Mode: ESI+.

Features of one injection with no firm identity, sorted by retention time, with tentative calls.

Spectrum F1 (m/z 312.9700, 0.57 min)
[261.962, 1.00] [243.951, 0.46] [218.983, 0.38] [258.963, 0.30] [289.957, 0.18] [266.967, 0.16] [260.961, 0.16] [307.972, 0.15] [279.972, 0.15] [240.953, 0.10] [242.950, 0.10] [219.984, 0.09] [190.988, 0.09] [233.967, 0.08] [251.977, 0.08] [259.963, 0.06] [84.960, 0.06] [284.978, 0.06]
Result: Reads as inorganic or metal-containing ion. (p = 0.80)

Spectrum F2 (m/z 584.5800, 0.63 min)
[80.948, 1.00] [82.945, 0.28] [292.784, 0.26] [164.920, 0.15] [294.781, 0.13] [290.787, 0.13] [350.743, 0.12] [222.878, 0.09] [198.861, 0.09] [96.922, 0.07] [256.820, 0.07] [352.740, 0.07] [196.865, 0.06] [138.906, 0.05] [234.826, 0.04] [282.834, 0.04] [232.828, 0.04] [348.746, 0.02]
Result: Reads as inorganic or metal-containing ion. (p = 0.80)

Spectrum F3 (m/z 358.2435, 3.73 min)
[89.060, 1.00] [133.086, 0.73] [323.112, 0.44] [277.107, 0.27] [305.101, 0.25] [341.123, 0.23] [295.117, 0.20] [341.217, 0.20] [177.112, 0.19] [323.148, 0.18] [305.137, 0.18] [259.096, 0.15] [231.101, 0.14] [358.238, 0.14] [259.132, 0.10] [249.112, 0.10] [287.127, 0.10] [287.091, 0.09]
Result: C15H36NO8+; most likely C15H32O8 as [M+NH4]+. No structure assigned.

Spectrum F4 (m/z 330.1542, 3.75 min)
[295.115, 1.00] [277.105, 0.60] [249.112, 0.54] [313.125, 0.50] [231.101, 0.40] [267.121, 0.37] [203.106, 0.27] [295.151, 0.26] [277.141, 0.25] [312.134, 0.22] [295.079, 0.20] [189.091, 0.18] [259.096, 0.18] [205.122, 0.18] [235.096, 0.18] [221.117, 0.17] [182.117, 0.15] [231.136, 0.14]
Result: No annotation.

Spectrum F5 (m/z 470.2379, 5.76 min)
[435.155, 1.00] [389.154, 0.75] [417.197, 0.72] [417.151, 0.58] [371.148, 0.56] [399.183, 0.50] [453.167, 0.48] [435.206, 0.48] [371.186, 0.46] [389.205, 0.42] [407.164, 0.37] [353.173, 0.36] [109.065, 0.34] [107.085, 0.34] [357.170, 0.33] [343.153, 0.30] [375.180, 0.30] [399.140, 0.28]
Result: Ion formula C23H36NO9+; adduct and structure open. (p = 0.98).
Annotated peaks: m/z 107.085 C8H11+; m/z 109.065 C7H9O+; m/z 343.153 C20H23O5+; m/z 353.173 C22H25O4+; m/z 357.170 C21H25O5+; m/z 371.148 C21H23O6+ (loss of C2H13NO3); m/z 371.186 C22H27O5+ (loss of CH9NO4); m/z 375.180 C21H27O6+ (loss of C2H9NO3); m/z 389.205 C18H31NO8+•; m/z 417.197 C19H31NO9+•

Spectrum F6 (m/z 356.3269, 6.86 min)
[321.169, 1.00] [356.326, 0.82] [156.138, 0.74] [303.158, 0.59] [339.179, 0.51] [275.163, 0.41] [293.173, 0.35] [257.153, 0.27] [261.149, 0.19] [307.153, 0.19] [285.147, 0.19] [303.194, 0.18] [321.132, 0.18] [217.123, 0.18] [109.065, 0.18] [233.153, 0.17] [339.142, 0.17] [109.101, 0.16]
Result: Low-mass fragments fit 156.138 C9H18NO+, 109.101 C8H13+, 109.065 C7H9O+.

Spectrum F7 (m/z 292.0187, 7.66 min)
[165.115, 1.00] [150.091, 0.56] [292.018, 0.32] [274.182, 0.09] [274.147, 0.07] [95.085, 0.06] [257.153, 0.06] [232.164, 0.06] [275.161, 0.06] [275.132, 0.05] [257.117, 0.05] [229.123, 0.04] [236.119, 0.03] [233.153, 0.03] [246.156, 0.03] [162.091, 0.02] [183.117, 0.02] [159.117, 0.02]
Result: Unassigned.

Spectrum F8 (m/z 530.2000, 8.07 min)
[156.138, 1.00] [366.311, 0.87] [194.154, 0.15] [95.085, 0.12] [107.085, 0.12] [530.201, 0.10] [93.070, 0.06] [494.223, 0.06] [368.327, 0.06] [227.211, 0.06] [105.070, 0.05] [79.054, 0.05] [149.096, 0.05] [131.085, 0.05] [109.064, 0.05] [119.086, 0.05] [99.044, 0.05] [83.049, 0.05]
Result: Low-mass fragments fit 156.138 C9H18NO+, 149.096 C10H13O+, 131.085 C10H11+, 107.085 C8H11+, 105.070 C8H9+, 95.085 C7H11+, 93.070 C7H9+, 79.054 C6H7+.
